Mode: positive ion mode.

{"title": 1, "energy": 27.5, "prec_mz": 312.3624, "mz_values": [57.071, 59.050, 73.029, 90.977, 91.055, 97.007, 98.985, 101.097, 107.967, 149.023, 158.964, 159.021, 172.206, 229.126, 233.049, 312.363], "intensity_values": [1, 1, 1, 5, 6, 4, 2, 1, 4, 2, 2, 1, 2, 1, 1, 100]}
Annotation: By mass alone: 172.206 C11H26N+, 101.097 C6H13O+, 91.055 C7H7+, 73.029 C3H5O2+, 59.050 C3H7O+, 57.071 C4H9+. Possible markers: 91.055 (benzyl or tropylium). No formula scored well. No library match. RT 12.6 min.

{"title": 2, "energy": 27.5, "charge_state": "1+", "prec_mz": 626.5359, "mz_values": [57.071, 67.055, 69.071, 71.050, 71.086, 81.071, 83.086, 85.102, 89.060, 95.086, 97.102, 109.102, 111.117, 121.102, 123.117, 135.117, 137.133, 149.133, 191.180, 209.190, 211.206, 237.222, 239.237, 353.269, 355.285, 381.301, 383.316, 521.458], "intensity_values": [17, 10, 14, 50, 14, 18, 20, 11, 14, 27, 16, 24, 11, 17, 12, 14, 6, 4, 8, 17, 6, 7, 7, 100, 34, 42, 60, 64], "label": ["C4H9+", "C5H7+", "C5H9+", "C4H7O+", "C5H11+", "C6H9+", "C6H11+", "C6H13+", "", "C7H11+", "C7H13+", "C8H13+", "C8H15+", "C9H13+", "C9H15+", "C10H15+", "C10H17+", "C11H17+", "C14H23+", "C14H25O+", "C14H27O+", "C16H29O+", "C16H31O+", "C21H37O4+", "C21H39O4+", "C23H41O4+", "C23H43O4+", "C33H61O4+"]}
Annotation: Likely formula C37H68O6 ([M+NH4]+, ion C37H72NO6+). Confidence 0.81. RT 12.6 min.

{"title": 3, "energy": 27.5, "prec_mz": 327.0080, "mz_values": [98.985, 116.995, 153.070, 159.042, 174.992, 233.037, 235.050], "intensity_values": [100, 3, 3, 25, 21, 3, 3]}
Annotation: Ion formula probably C9H19Cl3O4P+. RT 12.6 min.

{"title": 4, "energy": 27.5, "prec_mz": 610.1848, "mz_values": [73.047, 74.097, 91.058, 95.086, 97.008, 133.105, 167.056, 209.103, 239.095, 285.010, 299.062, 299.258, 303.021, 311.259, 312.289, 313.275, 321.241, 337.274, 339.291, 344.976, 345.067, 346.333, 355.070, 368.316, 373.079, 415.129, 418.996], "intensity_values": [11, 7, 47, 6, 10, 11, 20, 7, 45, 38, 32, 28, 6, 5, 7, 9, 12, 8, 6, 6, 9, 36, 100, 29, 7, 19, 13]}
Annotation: Likely siloxane background ion. Confidence 0.95. The spectrum may be mixed. RT 12.6 min.

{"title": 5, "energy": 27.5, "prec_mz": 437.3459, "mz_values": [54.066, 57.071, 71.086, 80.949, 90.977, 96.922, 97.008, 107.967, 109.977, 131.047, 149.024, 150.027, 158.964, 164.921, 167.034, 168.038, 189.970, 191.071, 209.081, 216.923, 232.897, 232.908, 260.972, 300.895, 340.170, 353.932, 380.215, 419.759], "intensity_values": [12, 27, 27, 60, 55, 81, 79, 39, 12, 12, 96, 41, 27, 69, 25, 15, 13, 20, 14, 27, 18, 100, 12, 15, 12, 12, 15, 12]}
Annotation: Ion formula C26H46NO4+; adduct and structure open. The selected precursor is its M+1 isotope peak. RT 12.6 min.

{"title": 6, "energy": 27.5, "charge_state": "1+", "prec_mz": 631.4909, "mz_values": [57.071, 69.071, 71.050, 71.086, 81.071, 83.086, 85.102, 89.060, 95.086, 97.102, 109.102, 111.117, 121.102, 123.117, 135.117, 191.180, 209.190, 353.269, 355.285, 375.251, 377.267, 381.301, 383.316, 403.283, 405.298, 521.458, 543.439, 631.492], "intensity_values": [3, 3, 8, 3, 4, 4, 3, 3, 6, 3, 5, 2, 3, 3, 3, 2, 4, 22, 4, 17, 3, 5, 11, 3, 8, 24, 14, 100], "label": ["C4H9+", "C5H9+", "C4H7O+", "C5H11+", "C6H9+", "C6H11+", "C6H13+", "", "C7H11+", "C7H13+", "C8H13+", "C8H15+", "C9H13+", "C9H15+", "C10H15+", "C14H23+", "C14H25O+", "", "", "C21H36NaO4+", "C21H38NaO4+", "", "", "C23H40NaO4+", "C23H42NaO4+", "", "C33H60NaO4+", "C37H68NaO6+ precursor"]}
Annotation: Likely formula C37H68O6 ([M+Na]+, ion C37H68NaO6+). Likely class: Glycerolipids. Confidence 0.92. RT 12.6 min.

{"title": 7, "energy": 27.5, "charge_state": "1+", "prec_mz": 769.5953, "mz_values": [66.052, 67.055, 69.071, 81.071, 95.086, 97.008, 101.017, 109.102, 121.102, 135.117, 173.117, 182.964, 190.876, 195.100, 216.923, 218.920, 226.951, 234.974, 237.222, 465.359, 476.568, 487.340, 493.392, 515.372, 515.409, 575.505, 597.486, 769.596], "intensity_values": [16, 2, 2, 3, 4, 5, 1, 5, 3, 2, 3, 2, 1, 21, 2, 2, 2, 2, 2, 3, 2, 22, 2, 21, 2, 7, 11, 100], "label": ["", "", "C5H9+", "C6H9+", "C7H11+", "", "", "C8H13+", "C9H13+", "C10H15+", "C9H17O3+", "", "", "C9H16NaO3+", "", "", "", "", "C16H29O+", "C28H49O5+", "", "C28H48NaO5+", "C30H53O5+", "C30H52NaO5+", "C31H56NaO4+", "", "C37H66NaO4+", "C46H82NaO7+ precursor"]}
Annotation: Ion formula probably C46H82NaO7+. RT 12.7 min.

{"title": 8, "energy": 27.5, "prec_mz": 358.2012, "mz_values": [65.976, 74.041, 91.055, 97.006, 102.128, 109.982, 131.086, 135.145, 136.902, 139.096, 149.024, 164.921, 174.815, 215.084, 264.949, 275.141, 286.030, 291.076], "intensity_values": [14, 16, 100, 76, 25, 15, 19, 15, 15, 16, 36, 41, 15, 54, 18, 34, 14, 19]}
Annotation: Ion formula probably C21H28NO4+. A better scan would help confirm this. Some main peaks are unassigned, so the spectrum may be mixed. RT 12.7 min.

{"title": 9, "energy": 27.5, "charge_state": "1+", "prec_mz": 717.5644, "mz_values": [60.000, 65.887, 71.086, 76.005, 81.071, 83.086, 90.977, 97.008, 109.102, 111.996, 123.117, 162.164, 183.810, 195.100, 326.080, 397.927, 439.344, 453.837, 461.325, 475.339, 489.357, 523.474, 545.455, 554.093, 601.033, 672.534, 717.565], "intensity_values": [2, 2, 2, 2, 3, 2, 2, 13, 4, 2, 2, 2, 2, 22, 2, 2, 5, 2, 17, 3, 12, 6, 7, 2, 2, 2, 100], "label": ["", "", "C5H11+", "", "C6H9+", "C6H11+", "", "", "C8H13+", "", "C9H15+", "", "", "C9H16NaO3+", "", "", "C26H47O5+", "", "C26H46NaO5+", "", "C28H50NaO5+", "", "C33H62NaO4+", "", "", "", "C42H78NaO7+ precursor"]}
Annotation: Ion formula probably C42H78NaO7+. RT 12.7 min.

{"title": 10, "energy": 27.5, "charge_state": "1+", "prec_mz": 712.6090, "mz_values": [57.071, 67.055, 69.071, 71.086, 81.071, 83.086, 85.102, 95.086, 97.008, 97.102, 109.102, 123.117, 137.096, 154.042, 155.107, 158.964, 173.117, 199.782, 211.206, 226.952, 239.237, 271.263, 439.343, 453.357, 467.374, 523.473, 580.970, 671.646], "intensity_values": [33, 29, 11, 18, 17, 12, 20, 35, 13, 10, 65, 16, 7, 5, 6, 6, 41, 6, 10, 7, 8, 6, 100, 31, 74, 80, 6, 6], "label": ["C4H9+", "C5H7+", "C5H9+", "C5H11+", "C6H9+", "C6H11+", "C6H13+", "C7H11+", "", "C7H13+", "C8H13+", "C9H15+", "C9H13O+", "", "C9H15O2+", "", "C9H17O3+", "", "C14H27O+", "", "C16H31O+", "C17H35O2+", "C26H47O5+", "", "C28H51O5+", "C33H63O4+", "", ""]}
Annotation: Ion formula probably C42H82NO7+. RT 12.7 min.

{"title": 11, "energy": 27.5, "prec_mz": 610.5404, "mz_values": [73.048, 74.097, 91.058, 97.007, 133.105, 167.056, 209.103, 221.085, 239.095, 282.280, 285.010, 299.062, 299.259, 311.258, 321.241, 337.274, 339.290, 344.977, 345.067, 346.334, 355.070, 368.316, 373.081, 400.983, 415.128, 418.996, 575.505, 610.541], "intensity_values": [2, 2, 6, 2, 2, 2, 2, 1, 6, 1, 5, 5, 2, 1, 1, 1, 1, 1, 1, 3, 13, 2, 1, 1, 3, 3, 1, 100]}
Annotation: Likely siloxane background ion. Confidence 0.95. RT 12.7 min.

{"title": 12, "energy": 27.5, "charge_state": "1+", "prec_mz": 738.6246, "mz_values": [57.071, 67.055, 69.071, 71.086, 81.071, 83.086, 85.102, 93.070, 95.086, 97.102, 109.102, 111.081, 111.117, 119.086, 121.102, 123.117, 135.117, 137.133, 149.133, 155.107, 173.118, 219.211, 233.175, 237.222, 239.237, 465.358, 467.374, 549.489], "intensity_values": [14, 27, 10, 13, 19, 17, 9, 4, 22, 13, 68, 3, 5, 4, 8, 8, 9, 7, 3, 8, 29, 6, 4, 15, 6, 100, 66, 59], "label": ["C4H9+", "C5H7+", "C5H9+", "C5H11+", "C6H9+", "C6H11+", "C6H13+", "", "C7H11+", "C7H13+", "C8H13+", "", "C8H15+", "", "C9H13+", "C9H15+", "C10H15+", "C10H17+", "", "C9H15O2+", "C9H17O3+", "C16H27+", "", "C16H29O+", "C16H31O+", "C28H49O5+", "C28H51O5+", "C35H65O4+"]}
Annotation: Tentatively CCCCCC=CCC=CCCCCCCCC(=O)OCC(CO)COC(=O)CCCC(=O)OC(CCCCCCCC)CCCCCCCC or a related isomer (C44H80O7, [M+NH4]+). Confidence 0.51. RT 12.7 min.

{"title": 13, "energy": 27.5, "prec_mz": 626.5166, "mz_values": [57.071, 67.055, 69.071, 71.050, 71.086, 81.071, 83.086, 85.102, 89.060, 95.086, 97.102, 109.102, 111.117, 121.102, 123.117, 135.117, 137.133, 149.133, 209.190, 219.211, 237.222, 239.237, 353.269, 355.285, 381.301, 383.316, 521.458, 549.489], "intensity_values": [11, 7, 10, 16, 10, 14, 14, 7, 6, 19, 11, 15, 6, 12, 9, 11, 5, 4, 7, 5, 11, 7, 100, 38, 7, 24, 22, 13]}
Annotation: Tentative formulas, best first: C40H68NO4+ (score 0.55, explains 100%). If right, neutral C40H64O4, [M+NH4]+. Under C40H68NO4+: fragment formulas: 549.489 C35H65O4+, 521.458 C33H61O4+, 383.316 C23H43O4+, 381.301 C23H41O4+, 355.285 C21H39O4+, 353.269 C21H37O4+, 239.237 C16H31O+, 237.222 C16H29O+, 219.211 C16H27+, 209.190 C14H25O+, 137.133 C10H17+, 135.117 C10H15+, 123.117 C9H15+, 121.102 C9H13+, 111.117 C8H15+, 109.102 C8H13+, 97.102 C7H13+, 95.086 C7H11+, 85.102 C6H13+, 83.086 C6H11+, 81.071 C6H9+, 71.086 C5H11+, 71.050 C4H7O+, 69.071 C5H9+, 67.055 C5H7+, 57.071 C4H9+. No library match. The spectrum may be mixed. RT 12.7 min.

{"title": 14, "energy": 27.5, "charge_state": "1+", "prec_mz": 654.5672, "mz_values": [57.071, 67.055, 69.071, 71.050, 71.086, 78.104, 80.948, 81.070, 83.086, 89.060, 95.086, 97.005, 97.008, 97.102, 121.102, 128.954, 135.117, 229.075, 237.221, 320.785, 365.249, 381.300, 382.304, 383.306, 470.264, 549.481, 581.242, 632.173], "intensity_values": [12, 13, 21, 22, 11, 11, 11, 20, 11, 11, 17, 16, 47, 20, 25, 16, 23, 16, 11, 10, 9, 39, 100, 66, 9, 50, 11, 10], "label": ["C4H9+", "C5H7+", "C5H9+", "C4H7O+", "C5H11+", "", "", "C6H9+", "C6H11+", "", "C7H11+", "", "", "C7H13+", "C9H13+", "", "C10H15+", "", "", "", "", "C23H41O4+", "", "", "", "", "", ""]}
Annotation: Ion formula probably C39H76NO6+. Confidence 0.61. RT 12.8 min.

{"title": 15, "energy": 27.5, "charge_state": "1+", "prec_mz": 743.5802, "mz_values": [57.071, 67.055, 69.071, 71.086, 81.071, 83.086, 85.102, 95.086, 97.007, 97.102, 109.102, 111.117, 121.102, 123.117, 135.117, 137.133, 173.117, 195.100, 237.222, 239.237, 465.359, 467.374, 487.341, 489.356, 549.489, 571.471, 743.581], "intensity_values": [1, 2, 1, 1, 2, 2, 1, 2, 2, 1, 5, 1, 1, 1, 1, 1, 2, 21, 1, 1, 4, 3, 23, 13, 9, 9, 100], "label": ["C4H9+", "C5H7+", "", "C5H11+", "C6H9+", "C6H11+", "C6H13+", "C7H11+", "", "", "C8H13+", "", "C9H13+", "C9H15+", "C10H15+", "C10H17+", "C9H17O3+", "C9H16NaO3+", "C16H29O+", "", "", "", "C28H48NaO5+", "C28H50NaO5+", "", "C35H64NaO4+", "C44H80NaO7+ precursor"]}
Annotation: Ion formula probably C44H80NaO7+. RT 12.8 min.

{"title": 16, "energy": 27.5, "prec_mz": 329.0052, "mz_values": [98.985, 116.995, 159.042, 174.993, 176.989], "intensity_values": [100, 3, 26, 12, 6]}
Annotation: Ion formula probably C9H19Cl3O4P+. The selected precursor is its M+2 isotope peak. RT 12.8 min.

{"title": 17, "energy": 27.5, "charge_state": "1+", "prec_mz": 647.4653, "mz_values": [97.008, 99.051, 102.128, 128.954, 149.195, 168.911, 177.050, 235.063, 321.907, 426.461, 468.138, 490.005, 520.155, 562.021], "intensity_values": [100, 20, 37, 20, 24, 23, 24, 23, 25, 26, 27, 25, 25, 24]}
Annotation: Ion formula probably C37H68KO6+. Another ion of the same compound would help confirm this. Some main peaks are unassigned, so the spectrum may be mixed. RT 12.8 min.

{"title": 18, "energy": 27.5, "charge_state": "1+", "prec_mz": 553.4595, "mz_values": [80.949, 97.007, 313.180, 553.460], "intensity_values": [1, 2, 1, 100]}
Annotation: Ion formula C35H62NaO3+; adduct and structure open. Another ion of the same compound would help confirm this. RT 12.8 min.

{"title": 19, "energy": 27.5, "charge_state": "1+", "prec_mz": 531.4780, "mz_values": [57.071, 71.086, 85.102, 107.050, 121.065, 149.060, 163.112, 167.071, 205.123, 219.175, 227.128], "intensity_values": [9, 7, 5, 100, 3, 76, 11, 12, 3, 2, 5], "label": ["C4H9+", "C5H11+", "C6H13+", "C7H7O+", "", "C9H9O2+", "C11H15O+", "C9H11O3+", "", "", ""]}
Annotation: Likely Irganox 1076, CCCCCCCCCCCCCCCCCCOC(=O)CCc1cc(C(C)(C)C)c(O)c(C(C)(C)C)c1 or a close isomer (C35H62O3, [M+H]+). Confidence 0.77. RT 12.9 min.
Candidates for C35H62O3 [M+H]+, with the chance of each: 0.77 Irganox 1076, CCCCCCCCCCCCCCCCCCOC(=O)CCc1cc(C(C)(C)C)c(O)c(C(C)(C)C)c1; 0.04 octadecyl 3-[3,5-di(butan-2-yl)-4-hydroxyphenyl]propanoate, CCCCCCCCCCCCCCCCCCOC(=O)CCc1cc(C(C)CC)c(O)c(C(C)CC)c1; 0.19 none of these

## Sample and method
Organism: Homo sapiens
MS platform: Thermo Q Exactive Orbitrap
Study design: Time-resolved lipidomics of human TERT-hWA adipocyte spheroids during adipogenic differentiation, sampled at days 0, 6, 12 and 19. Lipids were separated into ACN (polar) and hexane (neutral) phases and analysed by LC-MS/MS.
Sample metadata: method: hexane phase; reversed phase C18; positive mode; extract: hexane phase; material: Adipocyte spheroids; strain: TERT-hWA; time: day 12; treatment: adipogenic differentiation cocktail
Title: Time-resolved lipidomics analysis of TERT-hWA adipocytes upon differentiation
